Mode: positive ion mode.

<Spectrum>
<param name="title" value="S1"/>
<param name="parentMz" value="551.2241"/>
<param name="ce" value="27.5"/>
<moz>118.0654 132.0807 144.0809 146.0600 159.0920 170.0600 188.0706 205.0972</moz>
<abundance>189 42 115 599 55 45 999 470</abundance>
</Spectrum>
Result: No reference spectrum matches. Candidate ion formulas, none certain: C26H35N2O11+ (97% of fragment height). Fragments with one fitting formula: 159.0920 C10H11N2+, 144.0809 C10H10N+, 118.0654 C8H8N+.

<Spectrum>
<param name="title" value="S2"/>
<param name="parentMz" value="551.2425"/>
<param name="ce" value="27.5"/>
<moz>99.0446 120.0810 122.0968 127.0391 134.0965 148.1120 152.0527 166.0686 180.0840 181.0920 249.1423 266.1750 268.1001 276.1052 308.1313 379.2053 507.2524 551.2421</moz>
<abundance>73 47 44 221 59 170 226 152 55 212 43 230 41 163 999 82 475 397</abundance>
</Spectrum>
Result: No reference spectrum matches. Candidate ion formulas, none certain: C27H39N2O8S+ (100% of fragment height). Mass differences fit CO2 to 507.2524. Fragments with one fitting formula: 148.1120 C10H14N+, 134.0965 C9H12N+, 127.0391 C6H7O3+, 99.0446 C5H7O2+.

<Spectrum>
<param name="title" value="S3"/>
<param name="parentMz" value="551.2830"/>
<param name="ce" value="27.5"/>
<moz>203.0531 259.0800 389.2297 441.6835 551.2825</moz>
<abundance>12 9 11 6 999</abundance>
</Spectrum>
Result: C27H44NaO10+; most likely C27H44O10 as [M+Na]+. No structure assigned.
Candidates for C27H44O10 [M+Na]+, with the chance of each: C=CC(C)(CCC=C(CO)CCC=C(C)CC(O)C=C(C)C(=O)OC)OC1OC(CO)C(O)C(O)C1O 0.15; CCC=CCC1C(=O)C=CC1CCCCCCCC(=O)OCC(O)COC1OC(CO)C(O)C(O)C1O 0.05; other 0.80
Peak assignments: 551.2825 = precursor; 389.2297 = C21H34NaO5+; 203.0531 = C6H12NaO6+

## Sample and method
Organism listed for the study: Stemona japonica
Instrument: Q Exactive
Study: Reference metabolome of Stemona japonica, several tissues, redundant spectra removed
